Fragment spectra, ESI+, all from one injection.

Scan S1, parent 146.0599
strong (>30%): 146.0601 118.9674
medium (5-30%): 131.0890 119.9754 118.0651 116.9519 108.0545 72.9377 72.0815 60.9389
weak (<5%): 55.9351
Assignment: Best ion formula, uncertain: C9H8NO+. Elutes at 201 s.

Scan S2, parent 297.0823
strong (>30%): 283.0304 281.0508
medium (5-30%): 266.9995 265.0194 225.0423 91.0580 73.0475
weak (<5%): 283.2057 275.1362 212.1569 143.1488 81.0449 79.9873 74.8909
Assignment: Probably not a sample metabolite as such: iron adduct ion, FeC10H25O4S+. (p = 0.68). Elutes at 219 s.

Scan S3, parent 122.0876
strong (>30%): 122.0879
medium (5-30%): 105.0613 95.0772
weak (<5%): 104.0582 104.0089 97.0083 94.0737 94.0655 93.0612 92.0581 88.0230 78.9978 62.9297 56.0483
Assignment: Precursor loses NH3 to 105.0613, HCN to 95.0772. No confident formula. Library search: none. Elutes at 217 s.

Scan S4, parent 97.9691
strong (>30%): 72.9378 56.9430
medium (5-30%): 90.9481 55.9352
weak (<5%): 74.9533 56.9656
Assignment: Likely inorganic or metal-containing ion. (p = 0.80). Elutes at 200 s.

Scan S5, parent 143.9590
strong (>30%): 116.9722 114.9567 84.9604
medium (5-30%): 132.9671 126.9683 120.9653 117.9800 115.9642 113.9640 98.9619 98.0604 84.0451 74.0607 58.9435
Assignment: Likely inorganic or metal-containing ion. (p = 0.80). Elutes at 203 s.

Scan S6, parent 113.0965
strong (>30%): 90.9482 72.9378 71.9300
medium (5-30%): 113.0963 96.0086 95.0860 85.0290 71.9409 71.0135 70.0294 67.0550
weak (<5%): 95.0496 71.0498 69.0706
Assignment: Best ion formula, uncertain: C7H13O+. Some main peaks are unassigned, so the spectrum may be mixed. Elutes at 218 s.

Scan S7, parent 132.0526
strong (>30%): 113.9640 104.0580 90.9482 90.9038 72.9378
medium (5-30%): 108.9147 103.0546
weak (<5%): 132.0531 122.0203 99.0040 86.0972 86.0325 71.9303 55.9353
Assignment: Composition C9H7O+; not identified further. The selected precursor is its M+1 isotope peak. Elutes at 217 s.

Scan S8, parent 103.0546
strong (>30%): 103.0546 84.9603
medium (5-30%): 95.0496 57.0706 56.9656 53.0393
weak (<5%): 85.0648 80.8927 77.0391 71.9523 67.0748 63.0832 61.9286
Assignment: Composition C8H7+; not identified further. This scan alone may not settle the call. Elutes at 212 s.

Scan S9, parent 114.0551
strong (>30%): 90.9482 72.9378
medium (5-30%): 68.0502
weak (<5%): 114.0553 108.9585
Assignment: Best ion formula, uncertain: C5H8NO2+. Some main peaks are unassigned, so the spectrum may be mixed. Elutes at 196 s.

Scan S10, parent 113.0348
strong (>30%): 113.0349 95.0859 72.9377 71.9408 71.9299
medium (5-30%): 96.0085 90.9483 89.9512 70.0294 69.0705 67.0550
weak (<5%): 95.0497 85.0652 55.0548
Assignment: C4H5N2O2+; most likely C4H4N2O2 as [M+H]+. No structure assigned. Some main peaks are unassigned, so the spectrum may be mixed. Elutes at 211 s.

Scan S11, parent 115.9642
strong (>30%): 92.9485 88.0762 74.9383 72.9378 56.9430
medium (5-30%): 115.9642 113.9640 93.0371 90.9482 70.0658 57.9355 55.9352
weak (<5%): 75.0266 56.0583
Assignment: Likely inorganic or metal-containing ion. (p = 0.80). Elutes at 196 s.

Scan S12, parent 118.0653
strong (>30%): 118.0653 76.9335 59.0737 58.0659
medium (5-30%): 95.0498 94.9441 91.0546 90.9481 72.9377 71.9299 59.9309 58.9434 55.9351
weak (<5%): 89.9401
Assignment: Composition C8H8N+; not identified further. Elutes at 214 s.

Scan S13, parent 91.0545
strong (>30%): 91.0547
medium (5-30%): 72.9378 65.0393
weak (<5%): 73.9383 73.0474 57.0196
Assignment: Best ion formula, uncertain: C7H7+. This scan alone may not settle the call. Elutes at 218 s.

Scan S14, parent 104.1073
strong (>30%): 104.1074 [C5H14NO+ (precursor)]
medium (5-30%): 97.0080 78.9976 60.0814 [C3H10N+ (loss of C2H4O)] 58.0659 [C3H8N+ (loss of C2H6O)]
weak (<5%): 99.0037 93.1279 62.9297 60.9872
Assignment: Tentatively Choline, C[N+](C)(C)CCO (C5H14NO, [M]+). (p = 0.68). Elutes at 207 s.
Possible structures for C5H14NO [M]+ (probability): Choline, C[N+](C)(C)CCO, p=0.68 | something else, p=0.32

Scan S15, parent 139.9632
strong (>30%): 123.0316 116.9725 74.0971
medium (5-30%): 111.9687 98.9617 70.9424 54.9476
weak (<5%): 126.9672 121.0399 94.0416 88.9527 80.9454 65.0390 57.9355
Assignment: Likely inorganic or metal-containing ion. (p = 0.80). Elutes at 213 s.

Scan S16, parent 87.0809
strong (>30%): 69.0706 [C5H9+ (loss of H2O)]
medium (5-30%): 87.0810 [C5H11O+ (precursor)] 72.9378 53.0031
weak (<5%): 77.9994 75.0103 73.9486 70.9811 67.0550 59.0499 58.9616 57.0344 56.9656
Assignment: C5H11O+; most likely C5H10O as [M+H]+. No structure assigned. (p = 0.87). Elutes at 219 s.
Possible structures for C5H10O [M+H]+ (probability): Pentanal, CCCCC=O, p=0.37 | Cyclopentanol, OC1CCCC1, p=0.06 | 1-Penten-3-ol, C=CC(O)CC, p=0.05 | Tetrahydropyran, C1CCOCC1, p=0.05 | something else, p=0.47

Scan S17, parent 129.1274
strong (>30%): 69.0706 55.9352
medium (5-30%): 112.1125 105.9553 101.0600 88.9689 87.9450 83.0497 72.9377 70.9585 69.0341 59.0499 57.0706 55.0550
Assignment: C8H17O+; most likely C8H16O as [M+H]+. No structure assigned. Elutes at 212 s.

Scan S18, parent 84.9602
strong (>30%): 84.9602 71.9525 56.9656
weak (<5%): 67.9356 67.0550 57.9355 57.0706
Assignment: Likely inorganic or metal-containing ion. This scan alone may not settle the call. (p = 0.78). Elutes at 200 s.

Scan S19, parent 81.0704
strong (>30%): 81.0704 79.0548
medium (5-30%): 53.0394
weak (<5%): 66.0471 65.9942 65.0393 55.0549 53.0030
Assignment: Precursor loses C2H4 to 53.0394. Fragments with one fitting formula: 79.0548 C6H7+. No confident formula. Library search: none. Elutes at 208 s.

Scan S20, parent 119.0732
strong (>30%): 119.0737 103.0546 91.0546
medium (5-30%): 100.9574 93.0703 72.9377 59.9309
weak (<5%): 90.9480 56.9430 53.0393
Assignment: Fragments with one fitting formula: 103.0546 C8H7+, 91.0546 C7H7+. Often a marker: 91.0546 (benzyl or tropylium); isomers are possible. No confident formula. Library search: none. Elutes at 215 s.

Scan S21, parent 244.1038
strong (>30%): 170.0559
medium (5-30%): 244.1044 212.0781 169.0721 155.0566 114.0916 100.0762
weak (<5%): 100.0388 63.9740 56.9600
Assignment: Precursor loses CH4O to 212.0781, C2H5NO2 to 169.0721. No confident formula. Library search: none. Elutes at 198 s.

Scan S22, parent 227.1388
strong (>30%): 227.1387 [C11H19N2O3+ (precursor)] 183.1125 [C9H15N2O2+ (loss of C2H4O)] 84.0815 [C5H10N+]
medium (5-30%): 192.8718 165.1390 [C10H17N2+ (loss of CH2O3)] 165.1016 136.9050 105.0810 61.9597
Assignment: Best ion formula, uncertain: C11H19N2O3+. This ion alone may not settle the call. (p = 0.71). Elutes at 195 s.

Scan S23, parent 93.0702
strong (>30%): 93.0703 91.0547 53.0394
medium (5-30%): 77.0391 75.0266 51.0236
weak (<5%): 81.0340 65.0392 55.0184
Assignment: Composition C7H9+; not identified further. Elutes at 216 s.

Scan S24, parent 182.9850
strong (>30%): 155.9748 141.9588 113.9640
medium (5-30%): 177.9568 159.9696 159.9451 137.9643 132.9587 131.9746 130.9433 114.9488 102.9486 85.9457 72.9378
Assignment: Likely inorganic or metal-containing ion. (p = 0.80). Elutes at 201 s.

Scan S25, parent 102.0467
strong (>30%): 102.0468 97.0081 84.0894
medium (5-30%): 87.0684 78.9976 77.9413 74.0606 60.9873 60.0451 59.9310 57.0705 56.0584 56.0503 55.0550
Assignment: No confident formula. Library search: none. Elutes at 214 s.

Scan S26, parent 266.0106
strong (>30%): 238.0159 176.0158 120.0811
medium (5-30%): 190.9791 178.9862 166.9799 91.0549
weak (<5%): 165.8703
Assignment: Probably not a sample metabolite as such: iron adduct ion, FeC10H12NO4+. (p = 0.74). Elutes at 216 s.

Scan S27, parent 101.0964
strong (>30%): 83.0861 [C6H11+ (loss of H2O)] 55.0550 [C4H7+ (loss of C2H6O)]
medium (5-30%): 101.0965 [C6H13O+ (precursor)] 83.0497 59.9310 59.0499 [C3H7O+ (loss of C3H6)]
weak (<5%): 72.9378 57.0707 56.9431 53.0393
Assignment: C6H13O+; most likely C6H12O as [M+H]+. No structure assigned. (p = 0.73). Elutes at 193 s.

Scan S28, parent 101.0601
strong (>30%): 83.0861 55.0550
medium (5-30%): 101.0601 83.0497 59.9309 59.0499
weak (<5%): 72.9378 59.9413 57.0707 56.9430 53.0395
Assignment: C5H9O2+; most likely C5H8O2 as [M+H]+. No structure assigned. Elutes at 192 s.

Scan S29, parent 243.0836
strong (>30%): 243.0836 [C9H16NaO6+ (precursor)] 113.0212 [C3H6NaO3+]
medium (5-30%): 128.0707 84.0813
weak (<5%): 153.0527 55.0549
Assignment: Best ion formula, uncertain: C9H16NaO6+. (p = 0.52). Elutes at 213 s.
Possible structures for C9H16O6 [M+Na]+ (probability): ascr#5, CC1OC(OCCC(=O)O)C(O)CC1O, p=0.42 | something else, p=0.58

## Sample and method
Sample origin: Caenorhabditis elegans
Mass spectrometer: Q Exactive HF
Preparation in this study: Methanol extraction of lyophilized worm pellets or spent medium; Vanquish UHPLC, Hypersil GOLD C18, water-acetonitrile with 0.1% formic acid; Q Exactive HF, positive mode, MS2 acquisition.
Method: MS2 acquisition: top5
Genotype: wild type (N2)
Material: worm body (endo-metabolome)
Study: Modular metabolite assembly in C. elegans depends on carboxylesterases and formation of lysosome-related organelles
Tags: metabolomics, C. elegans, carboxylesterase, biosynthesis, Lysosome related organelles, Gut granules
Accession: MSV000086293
